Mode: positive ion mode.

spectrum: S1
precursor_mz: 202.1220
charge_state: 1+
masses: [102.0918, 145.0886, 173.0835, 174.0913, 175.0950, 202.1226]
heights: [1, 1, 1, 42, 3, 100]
label: [null, null, null, "C11H12NO+ (C2H4 lost)", null, "precursor"]
Assignment: [M+H]+ of C13H15NO; best candidate, uncertain: 6-ethoxy-2,4-dimethylquinoline, CCOc1ccc2nc(C)cc(C)c2c1. Confidence 0.66. Eluted at 8.5 min.
Ranked candidates for C13H15NO [M+H]+: 6-ethoxy-2,4-dimethylquinoline, CCOc1ccc2nc(C)cc(C)c2c1 (66%); other (34%)

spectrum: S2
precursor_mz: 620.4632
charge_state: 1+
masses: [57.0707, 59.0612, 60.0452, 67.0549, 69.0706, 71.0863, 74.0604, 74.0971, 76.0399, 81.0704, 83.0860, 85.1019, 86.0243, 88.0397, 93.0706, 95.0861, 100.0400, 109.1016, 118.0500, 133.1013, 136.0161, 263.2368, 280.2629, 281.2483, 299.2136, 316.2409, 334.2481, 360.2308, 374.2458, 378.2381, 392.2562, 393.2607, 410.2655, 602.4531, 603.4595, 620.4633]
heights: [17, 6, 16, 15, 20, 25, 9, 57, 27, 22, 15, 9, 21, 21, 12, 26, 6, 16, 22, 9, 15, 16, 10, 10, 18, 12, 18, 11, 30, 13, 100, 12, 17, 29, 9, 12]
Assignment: Neutral losses: H2O to 602.4531. Ranked ion formulas (unconfirmed): C33H67NO7P+, score 0.89; C35H62N3O6+, score 0.09. The first would be C33H66NO7P as [M+H]+. Assuming C33H67NO7P+: main product ions: 602.4531 C33H65NO6P+, 410.2655 C19H41NO6P+, 392.2562 C19H39NO5P+, 374.2458 C19H37NO4P+, 360.2308 C18H35NO4P+, 281.2483 C18H33O2+, 280.2629 C18H34NO+, 263.2368 C18H31O+, 136.0161 C3H7NO3P+, 133.1013 C10H13+, 118.0500 C4H8NO3+, 109.1016 C8H13+, 100.0400 C4H6NO2+, 95.0861 C7H11+, 93.0706 C7H9+, 88.0397 C3H6NO2+, 86.0243 C3H4NO2+, 85.1019 C6H13+, 83.0860 C6H11+, 81.0704 C6H9+, 76.0399 C2H6NO2+, 74.0971 C4H12N+, 74.0604 C3H8NO+, 71.0863 C5H11+, 69.0706 C5H9+, 67.0549 C5H7+, 60.0452 C2H6NO+, 57.0707 C4H9+. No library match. Eluted at 8.4 min.

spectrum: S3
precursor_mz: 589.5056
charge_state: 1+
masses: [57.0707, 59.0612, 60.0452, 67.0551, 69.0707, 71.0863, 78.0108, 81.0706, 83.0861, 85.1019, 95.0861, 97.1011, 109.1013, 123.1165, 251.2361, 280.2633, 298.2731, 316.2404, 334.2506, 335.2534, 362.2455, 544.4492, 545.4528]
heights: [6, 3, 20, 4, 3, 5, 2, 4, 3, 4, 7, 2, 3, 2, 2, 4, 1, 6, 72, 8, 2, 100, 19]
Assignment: Neutral losses: C2H7N to 544.4492. By mass alone: 95.0861 C7H11+, 71.0863 C5H11+, 60.0452 C2H6NO+, 57.0707 C4H9+. Formula: undetermined. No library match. Eluted at 8.3 min.

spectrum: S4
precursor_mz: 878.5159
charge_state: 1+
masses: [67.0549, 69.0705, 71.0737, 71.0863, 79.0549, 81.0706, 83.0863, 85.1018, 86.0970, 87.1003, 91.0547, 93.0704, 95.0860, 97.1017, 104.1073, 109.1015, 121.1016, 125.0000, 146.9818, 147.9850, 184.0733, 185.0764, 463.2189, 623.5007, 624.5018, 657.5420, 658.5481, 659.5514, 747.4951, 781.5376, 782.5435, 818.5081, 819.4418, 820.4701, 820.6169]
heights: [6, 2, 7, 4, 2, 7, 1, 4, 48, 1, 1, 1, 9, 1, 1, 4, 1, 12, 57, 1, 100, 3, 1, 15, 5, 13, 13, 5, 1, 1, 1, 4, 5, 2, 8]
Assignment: By mass alone: 95.0860 C7H11+, 86.0970 C5H12N+, 81.0706 C6H9+, 67.0549 C5H7+. Formula: undetermined. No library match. Eluted at 8.4 min.

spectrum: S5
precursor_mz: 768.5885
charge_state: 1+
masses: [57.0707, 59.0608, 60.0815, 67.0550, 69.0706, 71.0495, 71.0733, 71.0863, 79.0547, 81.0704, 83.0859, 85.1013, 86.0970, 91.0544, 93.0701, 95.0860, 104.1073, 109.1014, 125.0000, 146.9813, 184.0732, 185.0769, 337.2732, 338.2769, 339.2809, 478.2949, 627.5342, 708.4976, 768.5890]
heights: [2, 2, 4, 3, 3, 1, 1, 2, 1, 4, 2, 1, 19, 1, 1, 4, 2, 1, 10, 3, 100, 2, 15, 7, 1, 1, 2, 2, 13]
label: [null, null, null, null, null, null, null, null, null, null, null, null, "C5H12N+", null, null, null, null, null, "C2H6O4P+", null, null, null, "C21H37O3+", null, null, null, null, null, "precursor"]
Assignment: Tentative composition C44H83NO7P+. Class: Glycerophospholipids. Confidence 0.85. Eluted at 8.4 min.

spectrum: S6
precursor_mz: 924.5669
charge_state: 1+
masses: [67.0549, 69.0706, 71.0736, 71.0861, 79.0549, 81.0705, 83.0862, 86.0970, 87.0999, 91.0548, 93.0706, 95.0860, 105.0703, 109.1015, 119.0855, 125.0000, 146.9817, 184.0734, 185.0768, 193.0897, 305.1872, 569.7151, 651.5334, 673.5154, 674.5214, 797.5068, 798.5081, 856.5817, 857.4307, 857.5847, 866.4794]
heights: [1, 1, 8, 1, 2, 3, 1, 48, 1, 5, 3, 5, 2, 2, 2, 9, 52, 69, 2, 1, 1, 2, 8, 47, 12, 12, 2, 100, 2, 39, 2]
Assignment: By mass alone: 91.0548 C7H7+, 86.0970 C5H12N+. Formula: undetermined. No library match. Eluted at 8.3 min.

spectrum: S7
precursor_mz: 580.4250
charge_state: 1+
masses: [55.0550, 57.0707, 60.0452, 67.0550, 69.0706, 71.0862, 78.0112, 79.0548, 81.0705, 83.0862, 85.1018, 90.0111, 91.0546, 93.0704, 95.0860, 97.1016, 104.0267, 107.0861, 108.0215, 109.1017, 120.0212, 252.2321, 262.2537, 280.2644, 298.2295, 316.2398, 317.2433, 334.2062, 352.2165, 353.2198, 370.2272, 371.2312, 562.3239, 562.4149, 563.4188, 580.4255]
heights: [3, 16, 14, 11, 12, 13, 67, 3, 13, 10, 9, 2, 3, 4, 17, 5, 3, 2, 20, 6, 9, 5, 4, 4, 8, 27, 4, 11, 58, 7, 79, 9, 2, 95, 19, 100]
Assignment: Neutral losses: H2O to 562.4149. By mass alone: 109.1017 C8H13+, 97.1016 C7H13+, 95.0860 C7H11+, 85.1018 C6H13+, 83.0862 C6H11+, 81.0705 C6H9+, 71.0862 C5H11+, 69.0706 C5H9+, 67.0550 C5H7+, 60.0452 C2H6NO+, 57.0707 C4H9+. Formula: undetermined. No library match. Eluted at 8.4 min.

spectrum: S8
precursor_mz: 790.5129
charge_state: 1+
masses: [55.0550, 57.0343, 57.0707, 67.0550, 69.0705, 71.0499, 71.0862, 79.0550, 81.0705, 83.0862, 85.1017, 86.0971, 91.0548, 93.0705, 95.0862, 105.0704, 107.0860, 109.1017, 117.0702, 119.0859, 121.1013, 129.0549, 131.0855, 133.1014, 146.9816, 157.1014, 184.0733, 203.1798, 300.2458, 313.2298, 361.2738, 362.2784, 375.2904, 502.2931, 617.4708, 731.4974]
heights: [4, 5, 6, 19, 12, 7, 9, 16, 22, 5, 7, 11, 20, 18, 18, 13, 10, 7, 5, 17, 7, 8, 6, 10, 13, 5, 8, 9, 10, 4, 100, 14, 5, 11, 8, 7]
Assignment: By mass alone: 157.1014 C12H13+, 133.1014 C10H13+, 131.0855 C10H11+, 121.1013 C9H13+, 119.0859 C9H11+, 117.0702 C9H9+, 109.1017 C8H13+, 107.0860 C8H11+, 105.0704 C8H9+, 95.0862 C7H11+, 93.0705 C7H9+, 91.0548 C7H7+, 86.0971 C5H12N+, 85.1017 C6H13+, 81.0705 C6H9+, 79.0550 C6H7+, 71.0862 C5H11+, 71.0499 C4H7O+, 69.0705 C5H9+, 67.0550 C5H7+, 57.0707 C4H9+, 57.0343 C3H5O+. Often a marker: 91.0548 (benzyl or tropylium); isomers are possible. Formula: undetermined. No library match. Eluted at 8.3 min.

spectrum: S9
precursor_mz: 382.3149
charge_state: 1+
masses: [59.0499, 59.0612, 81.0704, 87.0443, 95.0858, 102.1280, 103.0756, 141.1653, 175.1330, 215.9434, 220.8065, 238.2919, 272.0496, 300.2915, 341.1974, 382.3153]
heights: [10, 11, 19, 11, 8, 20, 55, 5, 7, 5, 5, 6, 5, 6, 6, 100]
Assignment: By mass alone: 102.1280 C6H16N+, 95.0858 C7H11+, 87.0443 C4H7O2+, 81.0704 C6H9+, 59.0612 C2H7N2+, 59.0499 C3H7O+. Formula: undetermined. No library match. Eluted at 8.5 min.

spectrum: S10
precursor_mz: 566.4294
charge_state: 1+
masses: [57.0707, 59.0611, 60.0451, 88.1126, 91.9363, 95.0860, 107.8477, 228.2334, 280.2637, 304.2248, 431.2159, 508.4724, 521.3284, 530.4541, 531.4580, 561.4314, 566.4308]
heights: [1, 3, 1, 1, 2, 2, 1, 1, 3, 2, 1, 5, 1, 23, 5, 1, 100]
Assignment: Neutral losses: HCl to 530.4541. By mass alone: 95.0860 C7H11+, 59.0611 C2H7N2+. Formula: undetermined. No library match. Eluted at 8.3 min.

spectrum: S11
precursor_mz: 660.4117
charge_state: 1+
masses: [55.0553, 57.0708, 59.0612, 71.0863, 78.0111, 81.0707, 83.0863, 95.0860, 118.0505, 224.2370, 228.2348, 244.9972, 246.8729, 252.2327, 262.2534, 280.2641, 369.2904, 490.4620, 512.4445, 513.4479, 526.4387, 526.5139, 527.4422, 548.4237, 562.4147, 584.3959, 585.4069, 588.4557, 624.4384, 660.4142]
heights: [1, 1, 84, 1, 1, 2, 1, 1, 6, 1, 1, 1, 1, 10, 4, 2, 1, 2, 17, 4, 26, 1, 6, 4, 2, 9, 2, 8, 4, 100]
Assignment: By mass alone: 118.0505 C4H8NO3+, 59.0612 C2H7N2+. Formula: undetermined. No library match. Eluted at 8.3 min.

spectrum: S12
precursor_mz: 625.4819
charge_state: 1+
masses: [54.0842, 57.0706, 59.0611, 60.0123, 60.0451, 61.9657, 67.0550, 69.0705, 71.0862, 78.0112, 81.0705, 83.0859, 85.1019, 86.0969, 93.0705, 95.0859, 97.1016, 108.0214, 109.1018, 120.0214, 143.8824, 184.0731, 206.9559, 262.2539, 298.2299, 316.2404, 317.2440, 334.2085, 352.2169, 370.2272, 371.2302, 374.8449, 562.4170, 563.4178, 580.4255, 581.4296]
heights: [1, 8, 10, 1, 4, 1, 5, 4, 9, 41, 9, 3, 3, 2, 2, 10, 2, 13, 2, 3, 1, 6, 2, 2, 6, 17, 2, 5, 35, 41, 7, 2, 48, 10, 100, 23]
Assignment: Neutral losses: C2H7N to 580.4255. By mass alone: 95.0859 C7H11+, 81.0705 C6H9+, 71.0862 C5H11+, 59.0611 C2H7N2+, 57.0706 C4H9+. Formula: undetermined. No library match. Eluted at 8.4 min.

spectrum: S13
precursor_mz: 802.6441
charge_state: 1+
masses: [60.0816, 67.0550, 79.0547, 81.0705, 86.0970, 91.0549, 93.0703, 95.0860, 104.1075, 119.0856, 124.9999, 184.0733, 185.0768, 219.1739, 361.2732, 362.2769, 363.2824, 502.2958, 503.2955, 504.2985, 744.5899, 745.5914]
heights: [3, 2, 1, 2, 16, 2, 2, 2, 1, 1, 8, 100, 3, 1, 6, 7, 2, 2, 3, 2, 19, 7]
label: [null, null, null, null, "C5H12N+", null, null, null, null, null, "C2H6O4P+", null, null, null, null, null, null, null, null, null, "C42H83NO7P+ (C2H6N2 lost)", null]
Assignment: Tentatively the lipid SM 39:3;O3 (C44H85N2O7P, [M+NH4]+). Confidence 0.60. Eluted at 8.4 min.

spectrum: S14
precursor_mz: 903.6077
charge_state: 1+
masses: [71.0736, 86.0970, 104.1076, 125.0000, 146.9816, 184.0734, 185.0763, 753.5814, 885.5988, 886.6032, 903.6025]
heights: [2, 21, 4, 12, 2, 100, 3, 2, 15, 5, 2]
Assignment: Neutral losses: H2O to 885.5988. By mass alone: 86.0970 C5H12N+. Formula: undetermined. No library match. Eluted at 8.5 min.

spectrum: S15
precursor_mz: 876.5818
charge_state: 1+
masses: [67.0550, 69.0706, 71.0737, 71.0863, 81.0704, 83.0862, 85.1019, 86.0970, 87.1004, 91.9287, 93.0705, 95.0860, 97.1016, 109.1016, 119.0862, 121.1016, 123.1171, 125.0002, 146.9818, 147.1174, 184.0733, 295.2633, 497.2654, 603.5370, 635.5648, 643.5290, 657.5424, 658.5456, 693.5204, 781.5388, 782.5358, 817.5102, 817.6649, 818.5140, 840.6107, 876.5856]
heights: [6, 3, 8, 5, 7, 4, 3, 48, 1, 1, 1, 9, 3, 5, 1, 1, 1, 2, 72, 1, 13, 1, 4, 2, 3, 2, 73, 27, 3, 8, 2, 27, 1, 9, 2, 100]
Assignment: Neutral losses: C3H9N to 817.5102. By mass alone: 109.1016 C8H13+, 95.0860 C7H11+, 86.0970 C5H12N+, 83.0862 C6H11+, 81.0704 C6H9+, 71.0863 C5H11+, 67.0550 C5H7+. Formula: undetermined. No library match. Eluted at 8.5 min.

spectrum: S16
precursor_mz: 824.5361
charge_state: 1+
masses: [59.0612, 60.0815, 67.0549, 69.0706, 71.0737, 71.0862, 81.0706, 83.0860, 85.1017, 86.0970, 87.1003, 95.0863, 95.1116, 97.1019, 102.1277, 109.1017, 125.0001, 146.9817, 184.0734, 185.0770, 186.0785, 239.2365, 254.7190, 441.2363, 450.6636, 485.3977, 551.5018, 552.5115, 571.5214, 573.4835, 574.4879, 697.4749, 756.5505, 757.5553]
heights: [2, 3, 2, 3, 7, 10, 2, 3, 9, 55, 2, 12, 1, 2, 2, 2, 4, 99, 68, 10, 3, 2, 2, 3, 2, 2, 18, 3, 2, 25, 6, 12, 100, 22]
label: [null, null, null, null, null, "C5H11+", null, null, "C6H13+", "C5H12N+", null, "C7H11+", null, null, null, null, null, "C2H5NaO4P+", null, null, null, null, null, null, null, null, null, null, null, null, null, null, null, null]
Assignment: Tentative composition C43H80NNaO10P+. This ion alone may not settle the call. Confidence 0.71. Eluted at 8.5 min.

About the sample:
Species: Homo sapiens
Sample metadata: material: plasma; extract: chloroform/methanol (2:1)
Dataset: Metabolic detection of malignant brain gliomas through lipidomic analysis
